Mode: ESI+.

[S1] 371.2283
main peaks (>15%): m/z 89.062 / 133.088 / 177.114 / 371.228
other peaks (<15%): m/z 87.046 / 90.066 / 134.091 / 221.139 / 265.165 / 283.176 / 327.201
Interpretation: The ion is C16H35O9+. This scan alone may not settle the call. Some main peaks are unassigned, so the spectrum may be mixed. It comes off at 2.7 min.

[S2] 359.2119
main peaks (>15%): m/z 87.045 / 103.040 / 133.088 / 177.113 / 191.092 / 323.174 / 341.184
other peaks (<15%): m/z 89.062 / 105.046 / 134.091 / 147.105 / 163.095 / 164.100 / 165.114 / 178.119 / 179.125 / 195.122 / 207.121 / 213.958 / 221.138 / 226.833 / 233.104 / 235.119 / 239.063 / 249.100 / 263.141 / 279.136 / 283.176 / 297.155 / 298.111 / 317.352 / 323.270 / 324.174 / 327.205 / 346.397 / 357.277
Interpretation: Probably not a sample metabolite as such: magnesium adduct ion, MgC17H35O4S+. This scan alone may not settle the call. It comes off at 2.5 min.

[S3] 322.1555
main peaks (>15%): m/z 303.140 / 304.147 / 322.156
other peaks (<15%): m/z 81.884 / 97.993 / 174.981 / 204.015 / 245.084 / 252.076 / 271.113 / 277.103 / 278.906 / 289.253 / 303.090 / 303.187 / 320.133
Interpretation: Best ion formula, uncertain: C19H20N3O2+. This scan alone may not settle the call. It comes off at 2.3 min.

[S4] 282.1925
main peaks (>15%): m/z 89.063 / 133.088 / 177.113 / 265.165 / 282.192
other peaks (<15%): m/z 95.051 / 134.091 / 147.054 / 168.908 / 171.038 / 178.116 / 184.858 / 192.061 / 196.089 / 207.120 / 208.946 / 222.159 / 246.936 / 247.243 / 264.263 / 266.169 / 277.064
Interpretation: Best ion formula, uncertain: C12H28NO6+. This scan alone may not settle the call. It comes off at 2.7 min.

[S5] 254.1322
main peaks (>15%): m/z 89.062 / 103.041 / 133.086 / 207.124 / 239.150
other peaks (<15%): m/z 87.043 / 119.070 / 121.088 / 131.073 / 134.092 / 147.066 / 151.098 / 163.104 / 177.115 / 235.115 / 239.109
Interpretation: Small ions: 87.043 C4H7O2+. No confident formula. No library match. It comes off at 2.2 min.

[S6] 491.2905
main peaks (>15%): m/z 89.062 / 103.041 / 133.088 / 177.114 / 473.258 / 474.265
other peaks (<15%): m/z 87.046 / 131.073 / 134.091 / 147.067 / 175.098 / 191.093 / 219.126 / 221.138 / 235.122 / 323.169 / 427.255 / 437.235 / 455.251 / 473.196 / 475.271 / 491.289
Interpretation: Best ion formula, uncertain: C28H44O5P+. This spectrum alone may not be enough to confirm it. Some main peaks are unassigned, so the spectrum may be mixed. It comes off at 2.9 min.

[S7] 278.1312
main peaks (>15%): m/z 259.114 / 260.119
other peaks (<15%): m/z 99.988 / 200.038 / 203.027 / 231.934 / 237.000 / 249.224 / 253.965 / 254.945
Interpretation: Candidate ion formulas, none certain: C14H20N3OS+ (score 0.12, explains 40%). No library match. It comes off at 2.1 min.

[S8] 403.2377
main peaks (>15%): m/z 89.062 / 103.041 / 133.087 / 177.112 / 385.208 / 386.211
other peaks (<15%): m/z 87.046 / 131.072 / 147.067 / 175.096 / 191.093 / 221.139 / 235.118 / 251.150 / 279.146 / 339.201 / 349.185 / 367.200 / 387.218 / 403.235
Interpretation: Probably not a sample metabolite as such: magnesium adduct ion, MgC14H36N4O6Na+. It comes off at 2.7 min.

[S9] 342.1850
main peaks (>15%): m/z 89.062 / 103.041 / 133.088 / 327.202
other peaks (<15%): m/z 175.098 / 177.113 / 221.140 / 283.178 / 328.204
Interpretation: Probably not a sample metabolite as such: magnesium adduct ion, MgC18H28N3S+. It comes off at 2.6 min.

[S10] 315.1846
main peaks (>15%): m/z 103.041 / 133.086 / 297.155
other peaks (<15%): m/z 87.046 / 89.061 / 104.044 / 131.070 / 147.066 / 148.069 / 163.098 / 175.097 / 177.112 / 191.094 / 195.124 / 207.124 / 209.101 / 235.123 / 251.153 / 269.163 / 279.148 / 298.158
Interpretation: Probably not a sample metabolite as such: magnesium adduct ion, MgC15H31O3S+. It comes off at 2.4 min.

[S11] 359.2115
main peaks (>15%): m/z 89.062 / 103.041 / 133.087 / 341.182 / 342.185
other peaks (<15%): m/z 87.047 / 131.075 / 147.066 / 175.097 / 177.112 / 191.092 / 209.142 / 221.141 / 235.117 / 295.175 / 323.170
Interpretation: Probably not a sample metabolite as such: magnesium adduct ion, MgC17H35O4S+. It comes off at 2.6 min.

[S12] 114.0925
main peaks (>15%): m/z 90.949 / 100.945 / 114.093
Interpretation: Reads as inorganic or metal-containing ion. It comes off at 2.1 min.

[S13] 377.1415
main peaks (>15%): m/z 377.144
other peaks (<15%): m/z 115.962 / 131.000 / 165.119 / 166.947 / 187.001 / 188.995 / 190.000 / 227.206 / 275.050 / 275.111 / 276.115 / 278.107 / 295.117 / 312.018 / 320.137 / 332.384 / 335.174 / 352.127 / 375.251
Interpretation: Best ion formula, uncertain: C14H26NaO10+. This scan alone may not settle the call. It comes off at 2.5 min.

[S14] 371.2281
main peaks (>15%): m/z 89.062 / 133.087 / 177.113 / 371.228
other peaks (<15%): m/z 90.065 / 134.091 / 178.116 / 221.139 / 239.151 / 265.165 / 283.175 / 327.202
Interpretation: The ion is C16H35O9+. This scan alone may not settle the call. It comes off at 2.7 min.

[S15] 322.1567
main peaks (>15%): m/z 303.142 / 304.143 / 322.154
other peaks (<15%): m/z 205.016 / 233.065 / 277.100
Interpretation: Best ion formula, uncertain: C19H20N3O2+. This scan alone may not settle the call. It comes off at 2.3 min.

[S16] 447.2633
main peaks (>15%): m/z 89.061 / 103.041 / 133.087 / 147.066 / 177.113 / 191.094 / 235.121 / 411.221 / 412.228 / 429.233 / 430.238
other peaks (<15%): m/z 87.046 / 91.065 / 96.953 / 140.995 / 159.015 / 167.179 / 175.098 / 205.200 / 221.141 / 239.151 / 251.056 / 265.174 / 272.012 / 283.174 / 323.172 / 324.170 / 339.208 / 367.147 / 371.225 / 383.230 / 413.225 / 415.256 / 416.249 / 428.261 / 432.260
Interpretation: Small ions: 167.179 C12H23+. No confident formula. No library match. It comes off at 2.8 min.

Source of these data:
Organism: Homo sapiens
Instrument: maXis
Study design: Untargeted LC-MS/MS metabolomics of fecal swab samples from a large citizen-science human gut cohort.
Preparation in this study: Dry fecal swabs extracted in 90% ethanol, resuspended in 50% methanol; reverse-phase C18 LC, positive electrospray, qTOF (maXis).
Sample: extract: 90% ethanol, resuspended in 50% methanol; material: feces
Project: AmericanGut3K dataset
